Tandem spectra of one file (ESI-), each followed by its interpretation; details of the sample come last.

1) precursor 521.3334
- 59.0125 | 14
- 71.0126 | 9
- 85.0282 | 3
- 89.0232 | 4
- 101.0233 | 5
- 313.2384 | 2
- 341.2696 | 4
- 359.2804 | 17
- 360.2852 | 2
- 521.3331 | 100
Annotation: Candidate ion formulas, none certain: C27H45N4O6- (89% of fragment height). Neutral losses: C6H10O5 to 359.2804, C6H12O6 to 341.2696. Collision energy 27.5.

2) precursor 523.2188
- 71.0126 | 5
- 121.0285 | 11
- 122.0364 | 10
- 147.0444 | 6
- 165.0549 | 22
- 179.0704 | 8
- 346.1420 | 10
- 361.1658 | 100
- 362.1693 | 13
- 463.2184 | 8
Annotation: Neutral losses: C6H10O5 to 361.1658. Small ions: 122.0364 C5H4N3O-. Collision energy 27.5.

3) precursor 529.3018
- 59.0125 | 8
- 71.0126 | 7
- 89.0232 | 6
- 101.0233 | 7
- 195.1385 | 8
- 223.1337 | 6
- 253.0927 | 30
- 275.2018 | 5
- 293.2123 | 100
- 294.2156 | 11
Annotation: Tentatively the lipid MGMG 18:3;O (C27H46O10, [M-H]-). (p = 0.59). Collision energy 27.5.
Peak formulas, by exact mass: 195.1385: C12H19O2- | 223.1337: C13H19O3- | 253.0927: C9H17O8- | 275.2018: C18H27O2- | 293.2123: C18H29O3-

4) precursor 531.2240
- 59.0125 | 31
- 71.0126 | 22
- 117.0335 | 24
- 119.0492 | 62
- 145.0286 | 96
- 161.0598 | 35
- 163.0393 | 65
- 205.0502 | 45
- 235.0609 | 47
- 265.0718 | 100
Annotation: Candidate ion formulas, none certain: C29H31N4O6- (90% of fragment height). Collision energy 27.5.

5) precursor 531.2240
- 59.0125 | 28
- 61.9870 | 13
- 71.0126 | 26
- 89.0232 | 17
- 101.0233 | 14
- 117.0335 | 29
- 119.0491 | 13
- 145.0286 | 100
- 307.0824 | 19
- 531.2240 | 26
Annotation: Best ion formula, uncertain: C29H31N4O6-. (p = 0.74). Collision energy 27.5.
Peak formulas, by exact mass: 119.0491: C6H5N3-• | 531.2240: precursor

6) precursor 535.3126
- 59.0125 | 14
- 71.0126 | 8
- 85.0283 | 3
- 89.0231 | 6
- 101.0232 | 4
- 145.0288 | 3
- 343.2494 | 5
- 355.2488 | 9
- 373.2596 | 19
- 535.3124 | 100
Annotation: Candidate ion formulas, none certain: C27H43N4O7- (89% of fragment height). Neutral losses: C6H10O5 to 373.2596, C6H12O6 to 355.2488. Collision energy 27.5.

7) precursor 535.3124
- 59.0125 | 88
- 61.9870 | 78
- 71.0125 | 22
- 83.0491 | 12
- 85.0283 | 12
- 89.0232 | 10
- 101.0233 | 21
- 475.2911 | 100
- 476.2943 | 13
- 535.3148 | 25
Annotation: The ion is C26H47O11-. Collision energy 27.5.

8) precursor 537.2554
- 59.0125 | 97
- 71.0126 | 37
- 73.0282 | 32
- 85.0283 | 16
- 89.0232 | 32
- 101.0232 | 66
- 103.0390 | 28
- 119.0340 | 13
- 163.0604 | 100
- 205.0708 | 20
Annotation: Best ion formula, uncertain: C24H41O13-. This spectrum alone may not be enough to confirm it. Collision energy 27.5.

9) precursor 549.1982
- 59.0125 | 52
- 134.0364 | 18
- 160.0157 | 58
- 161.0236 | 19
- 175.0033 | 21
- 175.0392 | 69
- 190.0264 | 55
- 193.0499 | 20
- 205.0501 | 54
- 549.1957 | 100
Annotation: Candidate ion formulas, none certain: C28H29N4O8- (97% of fragment height). Collision energy 27.5.

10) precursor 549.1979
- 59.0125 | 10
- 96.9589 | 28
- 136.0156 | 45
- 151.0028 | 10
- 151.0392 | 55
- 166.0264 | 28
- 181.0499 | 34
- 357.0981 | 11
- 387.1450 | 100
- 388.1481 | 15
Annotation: Neutral losses: C6H10O5 to 387.1450. Small ions: 166.0264 C6H4N3O3-. Collision energy 27.5.

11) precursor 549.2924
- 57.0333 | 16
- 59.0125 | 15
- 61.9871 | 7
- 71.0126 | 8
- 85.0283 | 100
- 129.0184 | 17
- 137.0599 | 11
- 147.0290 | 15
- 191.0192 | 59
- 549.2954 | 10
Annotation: Candidate ion formulas, none certain: C27H41N4O8- (96% of fragment height). Collision energy 27.5.

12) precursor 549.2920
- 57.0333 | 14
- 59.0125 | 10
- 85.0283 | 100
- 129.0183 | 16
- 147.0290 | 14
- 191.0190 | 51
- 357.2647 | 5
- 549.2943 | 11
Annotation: Candidate ion formulas, none certain: C27H41N4O8- (94% of fragment height). Collision energy 27.5.

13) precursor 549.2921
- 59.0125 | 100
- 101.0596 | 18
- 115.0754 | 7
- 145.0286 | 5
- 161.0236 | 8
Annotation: Candidate ion formulas, none certain: C27H41N4O8- (93% of fragment height). Collision energy 27.5.

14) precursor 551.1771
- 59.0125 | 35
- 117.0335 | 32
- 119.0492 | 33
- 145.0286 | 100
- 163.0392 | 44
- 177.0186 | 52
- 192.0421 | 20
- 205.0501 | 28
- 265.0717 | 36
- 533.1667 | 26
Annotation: Neutral losses: H2O to 533.1667. Collision energy 27.5.

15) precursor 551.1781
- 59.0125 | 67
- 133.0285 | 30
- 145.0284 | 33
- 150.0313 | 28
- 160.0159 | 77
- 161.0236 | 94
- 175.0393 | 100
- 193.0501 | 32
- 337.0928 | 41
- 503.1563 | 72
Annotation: Candidate ion formulas, none certain: C27H27N4O9- (92% of fragment height). Small ions: 150.0313 C6H4N3O2-. Collision energy 27.5.

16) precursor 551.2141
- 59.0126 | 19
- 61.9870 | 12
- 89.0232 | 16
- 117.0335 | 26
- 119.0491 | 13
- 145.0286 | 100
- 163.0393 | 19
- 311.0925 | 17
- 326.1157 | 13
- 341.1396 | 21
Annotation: Candidate ion formulas, none certain: C28H31N4O8- (92% of fragment height). Collision energy 27.5.

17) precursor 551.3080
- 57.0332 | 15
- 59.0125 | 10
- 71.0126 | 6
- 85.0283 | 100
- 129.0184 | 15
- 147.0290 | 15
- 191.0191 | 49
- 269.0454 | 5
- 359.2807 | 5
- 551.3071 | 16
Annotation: Candidate ion formulas, none certain: C27H43N4O8- (90% of fragment height). Collision energy 27.5.

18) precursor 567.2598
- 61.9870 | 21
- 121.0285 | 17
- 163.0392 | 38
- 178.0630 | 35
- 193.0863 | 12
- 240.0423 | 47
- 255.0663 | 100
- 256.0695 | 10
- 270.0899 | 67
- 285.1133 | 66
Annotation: Best ion formula, uncertain: C32H39O9-. (p = 0.57). Collision energy 27.5.
Peak formulas, by exact mass: 178.0630: C10H10O3-• | 193.0863: C11H13O3- | 240.0423: C14H8O4-• | 255.0663: C15H11O4- | 270.0899: C16H14O4-• | 285.1133: C17H17O4-

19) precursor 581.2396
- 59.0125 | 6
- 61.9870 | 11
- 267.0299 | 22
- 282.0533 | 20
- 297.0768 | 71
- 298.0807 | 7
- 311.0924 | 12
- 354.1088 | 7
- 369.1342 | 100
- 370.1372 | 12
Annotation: Best ion formula, uncertain: C32H37O10-. (p = 0.62). Collision energy 27.5.
Peak formulas, by exact mass: 282.0533: C16H10O5-• | 297.0768: C17H13O5- | 311.0924: C18H15O5- | 369.1342: C21H21O6-

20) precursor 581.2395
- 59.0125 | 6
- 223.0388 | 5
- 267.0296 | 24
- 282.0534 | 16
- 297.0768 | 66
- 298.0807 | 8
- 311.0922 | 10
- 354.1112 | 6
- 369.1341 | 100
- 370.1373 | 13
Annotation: Best ion formula, uncertain: C32H37O10-. (p = 0.62). Collision energy 27.5.
Peak formulas, by exact mass: 282.0534: C16H10O5-• | 297.0768: C17H13O5- | 311.0922: C18H15O5- | 369.1341: C21H21O6-

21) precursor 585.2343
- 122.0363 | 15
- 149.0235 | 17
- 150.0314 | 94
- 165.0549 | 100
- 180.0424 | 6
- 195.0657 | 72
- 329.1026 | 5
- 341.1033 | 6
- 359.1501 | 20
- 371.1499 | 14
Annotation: Small ions: 150.0314 C6H4N3O2-, 122.0363 C5H4N3O-. Collision energy 27.5.

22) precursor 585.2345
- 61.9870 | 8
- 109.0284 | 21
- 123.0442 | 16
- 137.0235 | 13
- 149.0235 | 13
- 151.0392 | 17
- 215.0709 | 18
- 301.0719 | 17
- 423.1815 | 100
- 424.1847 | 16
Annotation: Candidate ion formulas, none certain: C32H33N4O7- (90% of fragment height). Neutral losses: C6H10O5 to 423.1815. Collision energy 27.5.

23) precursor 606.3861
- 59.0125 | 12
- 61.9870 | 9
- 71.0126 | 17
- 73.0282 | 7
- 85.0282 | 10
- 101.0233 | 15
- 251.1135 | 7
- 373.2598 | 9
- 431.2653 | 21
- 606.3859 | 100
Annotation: Best ion formula, uncertain: C31H52N5O7-. (p = 0.81). Collision energy 27.5.
Peak formulas, by exact mass: 251.1135: C10H19O7- | 373.2598: C20H37O6- | 431.2653: C23H35N4O4- | 606.3859: precursor

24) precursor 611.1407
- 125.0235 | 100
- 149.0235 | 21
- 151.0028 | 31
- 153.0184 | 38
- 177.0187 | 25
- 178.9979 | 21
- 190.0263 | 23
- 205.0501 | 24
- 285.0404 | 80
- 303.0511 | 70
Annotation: The ion is C30H27O14-. Likely class: Flavonoids. (p = 1.00). Collision energy 27.5.
Peak formulas, by exact mass: 177.0187: C9H5O4- | 190.0263: C10H6O4-• | 205.0501: C11H9O4- | 285.0404: C15H9O6- | 303.0511: C15H11O7-

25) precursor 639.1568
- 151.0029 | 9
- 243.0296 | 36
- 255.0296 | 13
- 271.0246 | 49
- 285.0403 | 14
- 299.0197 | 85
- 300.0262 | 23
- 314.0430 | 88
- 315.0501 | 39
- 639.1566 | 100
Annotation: C28H31O17-; most likely C28H32O17 as [M-H]-. No structure assigned. (p = 0.99). Collision energy 27.5.
Candidates for C28H32O17 [M-H]-, with the chance of each: 0.12 Isorhamnetin 3-sophoroside, COc1cc(-c2oc3cc(O)cc(O)c3c(=O)c2OC2OC(CO)C(O)C(O)C2OC2OC(CO)C(O)C(O)C2O)ccc1O | 0.10 Isorhamnetin 3-gentiobioside, COc1cc(-c2oc3cc(O)cc(O)c3c(=O)c2OC2OC(COC3OC(CO)C(O)C(O)C3O)C(O)C(O)C2O)ccc1O | 0.78 not listed
Peak formulas, by exact mass: 243.0296: C13H7O5- | 285.0403: C15H9O6- | 314.0430: C16H10O7-• | 639.1566: precursor

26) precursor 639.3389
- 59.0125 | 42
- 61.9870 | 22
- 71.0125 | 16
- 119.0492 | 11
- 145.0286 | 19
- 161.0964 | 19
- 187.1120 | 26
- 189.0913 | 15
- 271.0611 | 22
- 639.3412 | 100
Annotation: No confident match or formula. Collision energy 27.5.

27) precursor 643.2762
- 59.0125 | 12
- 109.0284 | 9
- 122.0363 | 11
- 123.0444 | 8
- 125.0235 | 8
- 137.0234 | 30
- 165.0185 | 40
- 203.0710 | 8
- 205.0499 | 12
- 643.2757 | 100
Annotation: Small ions: 122.0363 C5H4N3O-. Collision energy 27.5.

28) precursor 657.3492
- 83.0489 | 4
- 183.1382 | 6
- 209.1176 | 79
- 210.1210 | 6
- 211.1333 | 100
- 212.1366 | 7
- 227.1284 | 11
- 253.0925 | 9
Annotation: C33H53O13-; most likely C33H54O13 as [M-H]-. No structure assigned. (p = 0.73). Collision energy 27.5.
Peak formulas, by exact mass: 209.1176: C12H17O3- | 211.1333: C12H19O3- | 227.1284: C12H19O4- | 253.0925: C9H17O8-

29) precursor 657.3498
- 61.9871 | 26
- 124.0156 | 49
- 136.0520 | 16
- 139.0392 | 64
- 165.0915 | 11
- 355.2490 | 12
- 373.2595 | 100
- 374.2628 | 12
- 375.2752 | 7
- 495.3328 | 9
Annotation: Candidate ion formulas, none certain: C34H49N4O9- (85% of fragment height). Collision energy 27.5.

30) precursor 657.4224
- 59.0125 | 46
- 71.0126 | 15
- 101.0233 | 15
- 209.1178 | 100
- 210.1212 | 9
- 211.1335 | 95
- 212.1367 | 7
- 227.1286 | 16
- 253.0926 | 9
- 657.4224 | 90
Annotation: Candidate ion formulas, none certain: C36H57N4O7- (86% of fragment height). Collision energy 27.5.

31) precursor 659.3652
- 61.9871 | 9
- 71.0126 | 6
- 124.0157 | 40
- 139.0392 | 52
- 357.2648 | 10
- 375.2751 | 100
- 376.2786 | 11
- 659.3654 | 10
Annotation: Candidate ion formulas, none certain: C34H51N4O9- (92% of fragment height). Collision energy 27.5.

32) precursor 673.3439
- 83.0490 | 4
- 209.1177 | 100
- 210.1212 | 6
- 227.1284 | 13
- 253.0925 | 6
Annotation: Likely the lipid MGDG 24:4;O4 (C33H54O14, [M-H]-). (p = 0.75). Collision energy 27.5.
Peak formulas, by exact mass: 209.1177: C12H17O3- | 227.1284: C12H19O4- | 253.0925: C9H17O8-

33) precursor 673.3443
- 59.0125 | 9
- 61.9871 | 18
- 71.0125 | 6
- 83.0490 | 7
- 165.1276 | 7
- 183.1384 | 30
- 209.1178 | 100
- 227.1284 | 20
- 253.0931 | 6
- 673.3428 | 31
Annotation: Best ion formula, uncertain: C33H53O14-. (p = 0.75). Collision energy 27.5.
Peak formulas, by exact mass: 183.1384: C11H19O2- | 209.1178: C12H17O3- | 227.1284: C12H19O4- | 253.0931: C9H17O8- | 673.3428: precursor

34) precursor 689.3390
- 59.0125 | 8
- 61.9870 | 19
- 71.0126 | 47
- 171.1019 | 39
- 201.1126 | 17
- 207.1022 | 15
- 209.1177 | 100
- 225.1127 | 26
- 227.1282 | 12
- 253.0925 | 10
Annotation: Best ion formula, uncertain: C33H53O15-. (p = 0.81). Collision energy 27.5.
Peak formulas, by exact mass: 171.1019: C9H15O3- | 201.1126: C10H17O4- | 207.1022: C12H15O3- | 209.1177: C12H17O3- | 225.1127: C12H17O4- | 227.1282: C12H19O4- | 253.0925: C9H17O8-

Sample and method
Source given for the study: Cinnamomum camphora
MS platform: Q Exactive
Project: Reference metabolome of Cinnamomum camphora, several tissues, redundant spectra removed
